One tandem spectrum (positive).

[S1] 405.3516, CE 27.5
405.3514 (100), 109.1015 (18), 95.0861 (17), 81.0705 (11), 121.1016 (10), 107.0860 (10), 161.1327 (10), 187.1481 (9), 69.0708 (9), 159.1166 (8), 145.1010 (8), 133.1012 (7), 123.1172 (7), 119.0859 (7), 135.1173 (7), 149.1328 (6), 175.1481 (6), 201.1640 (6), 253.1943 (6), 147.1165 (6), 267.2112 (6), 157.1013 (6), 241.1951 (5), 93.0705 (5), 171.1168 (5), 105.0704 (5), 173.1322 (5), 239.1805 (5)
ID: Ion formula probably C30H45+.
Annotated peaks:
69.0708 C5H9+
81.0705 C6H9+
93.0705 C7H9+
95.0861 C7H11+
105.0704 C8H9+
107.0860 C8H11+
109.1015 C8H13+
119.0859 C9H11+
121.1016 C9H13+
123.1172 C9H15+
133.1012 C10H13+
135.1173 C10H15+
145.1010 C11H13+
147.1165 C11H15+
149.1328 C11H17+
157.1013 C12H13+
159.1166 C12H15+
161.1327 C12H17+
171.1168 C13H15+
173.1322 C13H17+
175.1481 C13H19+
187.1481 C14H19+
201.1640 C15H21+
239.1805 C18H23+
241.1951 C18H25+
267.2112 C20H27+
405.3514 C30H45+ precursor

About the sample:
Species named by the depositors: Astragalus membranaceus
Mass spectrometer: Q Exactive
Dataset: Reference metabolome of Astragalus membranaceus, several tissues, redundant spectra removed
